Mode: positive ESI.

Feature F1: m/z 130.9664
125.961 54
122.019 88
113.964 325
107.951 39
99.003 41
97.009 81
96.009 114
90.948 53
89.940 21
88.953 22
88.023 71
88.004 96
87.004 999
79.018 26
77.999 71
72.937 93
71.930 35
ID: Likely iron adduct ion: FeC2H5NO2+. This scan alone may not settle the call. tR 1.8 min.

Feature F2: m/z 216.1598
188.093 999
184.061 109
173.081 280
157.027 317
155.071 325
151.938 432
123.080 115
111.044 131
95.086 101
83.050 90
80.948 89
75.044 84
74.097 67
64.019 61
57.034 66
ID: Tentative composition C11H22NO3+. This scan alone may not settle the call. tR 1.9 min.

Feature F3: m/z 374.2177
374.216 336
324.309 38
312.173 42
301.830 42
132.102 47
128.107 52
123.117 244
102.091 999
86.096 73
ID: Tentative composition C18H32NO7+. This scan alone may not settle the call. tR 1.9 min.
Peak formulas, by exact mass: m/z 86.096 C5H12N+ | m/z 102.091 C5H12NO+ | m/z 123.117 C9H15+ | m/z 128.107 C7H14NO+ | m/z 132.102 C6H14NO2+ | m/z 374.216 C18H32NO7+ (precursor)

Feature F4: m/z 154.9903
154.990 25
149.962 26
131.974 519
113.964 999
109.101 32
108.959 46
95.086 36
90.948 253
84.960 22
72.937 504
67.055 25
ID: Reads as inorganic or metal-containing ion. tR 1.9 min.

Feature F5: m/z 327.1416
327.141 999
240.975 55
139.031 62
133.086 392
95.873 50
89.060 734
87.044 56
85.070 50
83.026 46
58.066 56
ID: Tentative composition C14H24NaO7+. This ion alone may not settle the call. tR 1.9 min.
Peak formulas, by exact mass: m/z 87.044 C4H7O2+ | m/z 89.060 C4H9O2+ | m/z 133.086 C6H13O3+ | m/z 327.141 C14H24NaO7+ (precursor)

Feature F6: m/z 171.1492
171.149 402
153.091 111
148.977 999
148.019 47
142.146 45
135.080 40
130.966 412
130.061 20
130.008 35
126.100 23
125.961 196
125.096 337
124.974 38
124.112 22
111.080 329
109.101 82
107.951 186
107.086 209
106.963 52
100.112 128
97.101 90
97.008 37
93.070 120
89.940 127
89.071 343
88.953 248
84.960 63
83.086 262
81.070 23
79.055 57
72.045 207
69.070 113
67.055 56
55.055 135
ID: Tentative composition C9H19N2O+. tR 1.9 min.

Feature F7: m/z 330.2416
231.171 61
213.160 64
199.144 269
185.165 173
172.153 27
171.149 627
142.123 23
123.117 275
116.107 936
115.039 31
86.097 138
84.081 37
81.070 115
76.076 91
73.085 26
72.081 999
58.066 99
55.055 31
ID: Small ions: 123.117 C9H15+, 116.107 C6H14NO+, 86.097 C5H12N+, 81.070 C6H9+, 76.076 C3H10NO+, 72.081 C4H10N+, 58.066 C3H8N+. No formula scored well. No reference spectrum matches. tR 1.9 min.

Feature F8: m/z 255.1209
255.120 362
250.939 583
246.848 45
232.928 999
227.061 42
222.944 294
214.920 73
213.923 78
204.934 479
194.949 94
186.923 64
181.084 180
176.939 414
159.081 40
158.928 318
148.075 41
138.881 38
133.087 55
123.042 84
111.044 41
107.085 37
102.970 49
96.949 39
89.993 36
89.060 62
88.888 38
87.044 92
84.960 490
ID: Reads as inorganic or metal-containing ion. tR 1.9 min.

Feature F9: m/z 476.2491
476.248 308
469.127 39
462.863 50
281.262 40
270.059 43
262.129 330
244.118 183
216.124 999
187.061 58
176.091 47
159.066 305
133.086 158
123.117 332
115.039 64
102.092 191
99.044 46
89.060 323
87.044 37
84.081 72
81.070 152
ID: Candidate ion formulas, none certain: C22H38NO10+ (score 0.90, explains 88%). If C22H38NO10+: main product ions: 262.129 C11H20NO6+, 244.118 C11H18NO5+, 216.124 C10H18NO4+, 187.061 C8H11O5+, 176.091 C7H14NO4+, 159.066 C7H11O4+, 133.086 C6H13O3+, 123.117 C9H15+, 115.039 C5H7O3+, 99.044 C5H7O2+, 89.060 C4H9O2+, 81.070 C6H9+. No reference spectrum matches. tR 1.9 min.

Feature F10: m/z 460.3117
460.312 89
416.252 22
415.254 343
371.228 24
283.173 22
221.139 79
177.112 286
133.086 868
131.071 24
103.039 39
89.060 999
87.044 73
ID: Tentatively PEG-10EO, CCOCCOCCOCCOCCOCCOCCOCCOCCOCCO (C20H42O10, [M+NH4]+). Likely class: Organooxygen compounds. tR 1.9 min.
Ranked candidates for C20H42O10 [M+NH4]+: PEG-10EO, CCOCCOCCOCCOCCOCCOCCOCCOCCOCCO, p=0.55 | none of these, p=0.45
Peak formulas, by exact mass: m/z 87.044 C4H7O2+ | m/z 89.060 C4H9O2+ | m/z 133.086 C6H13O3+ | m/z 177.112 C8H17O4+ | m/z 221.139 C10H21O5+ | m/z 415.254 C18H39O10+ | m/z 460.312 C20H46NO10+ (precursor)

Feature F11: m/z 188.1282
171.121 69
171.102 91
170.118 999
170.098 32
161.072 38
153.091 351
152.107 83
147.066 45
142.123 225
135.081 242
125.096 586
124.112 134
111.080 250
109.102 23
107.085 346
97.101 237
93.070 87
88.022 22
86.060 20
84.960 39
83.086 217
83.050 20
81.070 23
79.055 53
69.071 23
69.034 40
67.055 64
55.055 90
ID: Tentatively 9-amino-9-oxononanoic acid, NC(=O)CCCCCCCC(=O)O (C9H17NO3, [M+H]+). Likely class: Fatty Acyls. tR 1.9 min.
Ranked candidates for C9H17NO3 [M+H]+: 9-amino-9-oxononanoic acid, NC(=O)CCCCCCCC(=O)O, p=0.52 | 8-amino-7-oxononanoic acid, CC(N)C(=O)CCCCCC(=O)O, p=0.07 | 8-amino-2-methyl-8-oxooctanoic acid, CC(CCCCCC(N)=O)C(=O)O, p=0.05 | none of these, p=0.36
Peak formulas, by exact mass: m/z 55.055 C4H7+ | m/z 67.055 C5H7+ | m/z 79.055 C6H7+ | m/z 83.086 C6H11+ | m/z 93.070 C7H9+ | m/z 97.101 C7H13+ | m/z 107.085 C8H11+ | m/z 111.080 C7H11O+ | m/z 124.112 C8H14N+ | m/z 125.096 C8H13O+ | m/z 135.081 C9H11O+ | m/z 142.123 C8H16NO+ | m/z 152.107 C9H14NO+ | m/z 153.091 C9H13O2+ | m/z 170.118 C9H16NO2+ | m/z 171.102 C9H15O3+

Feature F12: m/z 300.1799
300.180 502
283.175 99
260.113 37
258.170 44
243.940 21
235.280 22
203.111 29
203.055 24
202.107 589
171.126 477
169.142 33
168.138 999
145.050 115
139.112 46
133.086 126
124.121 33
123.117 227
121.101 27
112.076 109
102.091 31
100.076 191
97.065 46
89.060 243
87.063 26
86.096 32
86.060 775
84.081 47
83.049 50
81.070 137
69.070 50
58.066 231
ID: Ion formula C15H26NO5+; adduct and structure open. This scan alone may not settle the call. tR 1.9 min.
Peak formulas, by exact mass: m/z 69.070 C5H9+ | m/z 81.070 C6H9+ | m/z 83.049 C5H7O+ | m/z 89.060 C4H9O2+ | m/z 97.065 C6H9O+ | m/z 123.117 C9H15+ | m/z 133.086 C6H13O3+ | m/z 139.112 C9H15O+ | m/z 145.050 C6H9O4+ | m/z 168.138 C10H18NO+ | m/z 202.107 C9H16NO4+ | m/z 258.170 C13H24NO4+ | m/z 300.180 C15H26NO5+ (precursor)

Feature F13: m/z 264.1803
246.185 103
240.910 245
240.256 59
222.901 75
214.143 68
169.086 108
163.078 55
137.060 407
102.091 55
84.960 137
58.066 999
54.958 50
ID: Ion C12H26NO5+, likely [M+H]+ of C12H25NO5; structure open. Likely class: Carboxylic acids and derivatives. This scan alone may not settle the call. tR 1.9 min.
Ranked candidates for C12H25NO5 [M+H]+: CCCCCC(NCC(O)C(O)CO)C(=O)OC (in silico), p=0.13 | none of these, p=0.87
Peak formulas, by exact mass: m/z 58.066 C3H8N+ | m/z 102.091 C5H12NO+ | m/z 137.060 C8H9O2+ | m/z 169.086 C9H13O3+ | m/z 214.143 C11H20NO3+

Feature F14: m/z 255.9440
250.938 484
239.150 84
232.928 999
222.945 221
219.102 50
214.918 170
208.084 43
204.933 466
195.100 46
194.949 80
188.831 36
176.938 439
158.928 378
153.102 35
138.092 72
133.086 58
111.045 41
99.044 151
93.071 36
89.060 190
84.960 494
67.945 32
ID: Reads as inorganic or metal-containing ion. tR 1.9 min.

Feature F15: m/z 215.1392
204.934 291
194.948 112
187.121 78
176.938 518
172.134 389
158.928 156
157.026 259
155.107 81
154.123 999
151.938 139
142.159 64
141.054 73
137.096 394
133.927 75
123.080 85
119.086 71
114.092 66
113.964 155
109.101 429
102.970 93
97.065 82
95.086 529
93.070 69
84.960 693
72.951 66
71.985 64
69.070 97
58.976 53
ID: Ion C10H19N2O3+, likely [M+H]+ of C10H18N2O3; structure open. tR 1.9 min.
Ranked candidates for C10H18N2O3 [M+H]+: Dethiobiotin, CC1NC(=O)NC1CCCCCC(=O)O, p=0.35 | none of these, p=0.65
Peak formulas, by exact mass: m/z 69.070 C5H9+ | m/z 93.070 C7H9+ | m/z 95.086 C7H11+ | m/z 97.065 C6H9O+ | m/z 109.101 C8H13+ | m/z 114.092 C6H12NO+ | m/z 119.086 C9H11+ | m/z 123.080 C8H11O+ | m/z 137.096 C9H13O+ | m/z 141.054 C7H9O3+ | m/z 154.123 C9H16NO+ | m/z 155.107 C9H15O2+ | m/z 172.134 C9H18NO2+

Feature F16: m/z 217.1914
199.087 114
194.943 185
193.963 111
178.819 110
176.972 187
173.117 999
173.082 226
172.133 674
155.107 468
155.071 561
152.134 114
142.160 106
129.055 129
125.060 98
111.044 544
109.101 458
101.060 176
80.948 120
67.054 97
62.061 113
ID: Ion formula C11H25N2O2+; adduct and structure open. This scan alone may not settle the call. tR 2.0 min.

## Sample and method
Source given for the study: environmental samples
Acquired on: Q Exactive
Preparation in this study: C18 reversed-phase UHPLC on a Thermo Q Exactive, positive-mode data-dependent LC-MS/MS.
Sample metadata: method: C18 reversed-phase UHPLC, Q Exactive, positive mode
Project: EMP 500 Metabolomics
MassIVE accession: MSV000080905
